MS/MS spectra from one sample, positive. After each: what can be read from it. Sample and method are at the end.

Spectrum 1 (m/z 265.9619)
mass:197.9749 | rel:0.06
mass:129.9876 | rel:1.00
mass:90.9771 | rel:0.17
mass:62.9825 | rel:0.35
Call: Reads as inorganic or metal-containing ion. (p = 0.80). tR 12.5 min.

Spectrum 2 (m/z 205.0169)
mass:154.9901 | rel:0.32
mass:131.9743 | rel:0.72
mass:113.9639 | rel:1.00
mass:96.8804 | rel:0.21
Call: Reads as inorganic or metal-containing ion. (p = 0.80). tR 12.6 min.

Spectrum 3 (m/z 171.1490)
mass:171.1491 | rel:1.00 | assignment:C9H19N2O+ (precursor)
mass:96.8790 | rel:0.03
mass:89.0714 | rel:0.61 | assignment:C3H9N2O+ (C6H10 lost)
mass:83.0861 | rel:0.09 | assignment:C6H11+ (C3H8N2O lost)
mass:72.0450 | rel:0.33 | assignment:C3H6NO+ (C6H13N lost)
mass:62.9824 | rel:0.04
Call: Likely formula C9H18N2O ([M+H]+, ion C9H19N2O+). (p = 0.90). tR 12.6 min.
Structure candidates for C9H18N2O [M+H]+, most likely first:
28% 3-Cyclohexyl-1,1-dimethylurea, CN(C)C(=O)NC1CCCCC1
72% not listed

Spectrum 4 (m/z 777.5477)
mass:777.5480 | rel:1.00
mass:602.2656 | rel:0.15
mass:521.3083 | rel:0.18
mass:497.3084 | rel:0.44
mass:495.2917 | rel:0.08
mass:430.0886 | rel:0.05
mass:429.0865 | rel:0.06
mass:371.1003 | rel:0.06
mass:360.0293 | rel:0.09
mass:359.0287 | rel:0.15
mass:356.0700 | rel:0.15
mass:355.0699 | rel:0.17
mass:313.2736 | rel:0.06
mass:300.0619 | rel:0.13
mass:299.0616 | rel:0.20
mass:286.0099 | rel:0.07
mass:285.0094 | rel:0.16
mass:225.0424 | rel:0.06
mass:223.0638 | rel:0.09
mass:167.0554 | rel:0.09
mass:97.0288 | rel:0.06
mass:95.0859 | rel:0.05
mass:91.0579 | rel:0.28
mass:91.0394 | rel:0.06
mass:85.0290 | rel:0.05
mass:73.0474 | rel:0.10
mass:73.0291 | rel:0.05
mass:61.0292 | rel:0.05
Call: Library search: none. No confident formula. tR 12.6 min.

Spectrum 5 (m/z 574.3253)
mass:331.2835 | rel:0.20
mass:313.2734 | rel:1.00 | assignment:C19H37O3+
mass:239.2365 | rel:0.24 | assignment:C16H31O+
mass:109.1016 | rel:0.05 | assignment:C8H13+
mass:97.1015 | rel:0.05 | assignment:C7H13+
mass:96.8794 | rel:0.04
mass:95.0859 | rel:0.13 | assignment:C7H11+
mass:85.1017 | rel:0.16 | assignment:C6H13+
mass:81.0705 | rel:0.11 | assignment:C6H9+
mass:71.0862 | rel:0.13 | assignment:C5H11+
mass:57.0706 | rel:0.13 | assignment:C4H9+
Call: Tentatively the lipid SQMG 16:0 (C25H48O11S, [M+NH4]+). (p = 0.57). tR 12.6 min.

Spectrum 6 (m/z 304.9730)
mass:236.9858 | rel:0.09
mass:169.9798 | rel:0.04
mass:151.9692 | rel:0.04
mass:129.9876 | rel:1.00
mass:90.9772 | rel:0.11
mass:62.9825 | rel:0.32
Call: Reads as inorganic or metal-containing ion. (p = 0.80). tR 12.6 min.

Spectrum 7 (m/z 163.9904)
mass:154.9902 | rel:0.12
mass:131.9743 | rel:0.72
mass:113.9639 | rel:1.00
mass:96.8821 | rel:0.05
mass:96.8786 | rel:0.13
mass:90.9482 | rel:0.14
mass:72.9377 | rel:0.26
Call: Reads as inorganic or metal-containing ion. (p = 0.80). tR 12.6 min.

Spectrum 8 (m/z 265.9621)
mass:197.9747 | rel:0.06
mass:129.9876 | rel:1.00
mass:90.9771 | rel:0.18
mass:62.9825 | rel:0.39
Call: Reads as inorganic or metal-containing ion. (p = 0.80). tR 12.7 min.

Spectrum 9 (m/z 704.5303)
mass:528.4986 | rel:0.39 | assignment:C32H66NO4+
mass:510.4880 | rel:1.00 | assignment:C32H64NO3+
mass:492.4775 | rel:0.08 | assignment:C32H62NO2+
mass:284.2944 | rel:0.27 | assignment:C18H38NO+
mass:266.2842 | rel:0.27 | assignment:C18H36N+
mass:244.2273 | rel:0.10 | assignment:C14H30NO2+
mass:95.0860 | rel:0.06 | assignment:C7H11+
mass:81.0703 | rel:0.04 | assignment:C6H9+
mass:69.0707 | rel:0.06 | assignment:C5H9+
mass:60.0451 | rel:0.09 | assignment:C2H6NO+
Call: Tentatively Alpha-Galactouronosylceramide II, CCCCCCCCCCCCCCCC(O)C(COC1OC(C(=O)O)C(O)C(O)C1O)NC(=O)C(O)CCCCCCCCCCCC or a related isomer (C38H73NO10, [M+H]+). Class: Sphingolipids. (p = 0.70). tR 12.7 min.
Structure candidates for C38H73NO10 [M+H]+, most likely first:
70% Alpha-Galactouronosylceramide II, CCCCCCCCCCCCCCCC(O)C(COC1OC(C(=O)O)C(O)C(O)C1O)NC(=O)C(O)CCCCCCCCCCCC
30% not listed

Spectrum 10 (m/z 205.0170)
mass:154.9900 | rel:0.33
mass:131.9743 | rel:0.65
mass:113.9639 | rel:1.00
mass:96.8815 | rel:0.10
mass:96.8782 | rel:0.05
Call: Reads as inorganic or metal-containing ion. (p = 0.80). tR 12.7 min.

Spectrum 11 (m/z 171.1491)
mass:171.1490 | rel:1.00 | assignment:C9H19N2O+ (precursor)
mass:96.8809 | rel:0.03
mass:89.0714 | rel:0.62 | assignment:C3H9N2O+ (C6H10 lost)
mass:83.0861 | rel:0.08 | assignment:C6H11+ (C3H8N2O lost)
mass:72.0450 | rel:0.37 | assignment:C3H6NO+ (C6H13N lost)
mass:62.9825 | rel:0.04
Call: Likely formula C9H18N2O ([M+H]+, ion C9H19N2O+). (p = 0.90). tR 12.7 min.
Structure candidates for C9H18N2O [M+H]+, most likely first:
28% 3-Cyclohexyl-1,1-dimethylurea, CN(C)C(=O)NC1CCCCC1
72% not listed

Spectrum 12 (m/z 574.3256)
mass:331.2837 | rel:0.18
mass:313.2734 | rel:1.00 | assignment:C19H37O3+
mass:239.2367 | rel:0.30 | assignment:C16H31O+
mass:123.1170 | rel:0.10 | assignment:C9H15+
mass:109.1014 | rel:0.11 | assignment:C8H13+
mass:95.0859 | rel:0.13 | assignment:C7H11+
mass:85.1017 | rel:0.04 | assignment:C6H13+
mass:81.0704 | rel:0.05 | assignment:C6H9+
mass:75.0447 | rel:0.04 | assignment:C3H7O2+
mass:71.0861 | rel:0.19 | assignment:C5H11+
mass:57.0706 | rel:0.19 | assignment:C4H9+
Call: Tentatively the lipid SQMG 16:0 (C25H48O11S, [M+NH4]+). (p = 0.66). tR 12.7 min.

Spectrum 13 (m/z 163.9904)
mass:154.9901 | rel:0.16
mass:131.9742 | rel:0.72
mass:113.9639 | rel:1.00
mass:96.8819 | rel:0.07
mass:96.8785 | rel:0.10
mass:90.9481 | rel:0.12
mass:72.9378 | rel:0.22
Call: Reads as inorganic or metal-containing ion. (p = 0.80). tR 12.8 min.

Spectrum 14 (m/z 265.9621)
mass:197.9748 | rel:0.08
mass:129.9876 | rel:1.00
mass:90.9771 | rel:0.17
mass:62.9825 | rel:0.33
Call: Reads as inorganic or metal-containing ion. (p = 0.80). tR 12.8 min.

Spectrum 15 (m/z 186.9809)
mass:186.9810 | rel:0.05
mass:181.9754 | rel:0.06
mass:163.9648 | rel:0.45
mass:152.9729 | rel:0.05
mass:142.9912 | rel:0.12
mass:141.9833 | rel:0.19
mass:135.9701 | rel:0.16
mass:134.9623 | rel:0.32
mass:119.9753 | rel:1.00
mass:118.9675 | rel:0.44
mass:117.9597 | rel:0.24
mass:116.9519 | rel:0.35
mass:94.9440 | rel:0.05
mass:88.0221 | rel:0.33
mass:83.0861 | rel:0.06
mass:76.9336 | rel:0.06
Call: Reads as inorganic or metal-containing ion. (p = 0.80). tR 12.8 min.

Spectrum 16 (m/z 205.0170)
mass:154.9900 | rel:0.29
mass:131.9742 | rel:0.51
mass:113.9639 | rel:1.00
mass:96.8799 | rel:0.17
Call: Reads as inorganic or metal-containing ion. (p = 0.80). tR 12.8 min.

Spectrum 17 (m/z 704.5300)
mass:528.4985 | rel:0.33 | assignment:C32H66NO4+
mass:510.4878 | rel:1.00 | assignment:C32H64NO3+
mass:492.4774 | rel:0.08 | assignment:C32H62NO2+
mass:284.2945 | rel:0.28 | assignment:C18H38NO+
mass:266.2839 | rel:0.19 | assignment:C18H36N+
mass:244.2270 | rel:0.09 | assignment:C14H30NO2+
mass:95.0858 | rel:0.07 | assignment:C7H11+
mass:83.0860 | rel:0.05 | assignment:C6H11+
mass:81.0705 | rel:0.06 | assignment:C6H9+
mass:60.0452 | rel:0.15 | assignment:C2H6NO+
Call: Tentatively Alpha-Galactouronosylceramide II, CCCCCCCCCCCCCCCC(O)C(COC1OC(C(=O)O)C(O)C(O)C1O)NC(=O)C(O)CCCCCCCCCCCC or a related isomer (C38H73NO10, [M+H]+). Class: Sphingolipids. (p = 0.70). tR 12.8 min.
Structure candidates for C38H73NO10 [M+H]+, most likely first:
70% Alpha-Galactouronosylceramide II, CCCCCCCCCCCCCCCC(O)C(COC1OC(C(=O)O)C(O)C(O)C1O)NC(=O)C(O)CCCCCCCCCCCC
30% not listed

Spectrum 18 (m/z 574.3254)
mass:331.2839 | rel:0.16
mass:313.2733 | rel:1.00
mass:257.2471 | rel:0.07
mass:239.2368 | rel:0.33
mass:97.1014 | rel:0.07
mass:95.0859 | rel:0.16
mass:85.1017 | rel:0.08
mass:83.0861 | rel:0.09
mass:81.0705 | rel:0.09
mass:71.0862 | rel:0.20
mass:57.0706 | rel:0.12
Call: The ion is C25H52NO11S+. tR 12.8 min.

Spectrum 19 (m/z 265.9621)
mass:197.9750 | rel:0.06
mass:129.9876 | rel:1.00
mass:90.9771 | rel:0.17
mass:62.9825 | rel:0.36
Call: Reads as inorganic or metal-containing ion. (p = 0.80). tR 12.9 min.

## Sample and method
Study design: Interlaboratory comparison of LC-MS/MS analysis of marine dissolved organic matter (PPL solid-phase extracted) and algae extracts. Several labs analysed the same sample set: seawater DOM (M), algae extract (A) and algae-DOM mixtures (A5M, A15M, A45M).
Run type: pooled QC
Method: laboratory 9
Title: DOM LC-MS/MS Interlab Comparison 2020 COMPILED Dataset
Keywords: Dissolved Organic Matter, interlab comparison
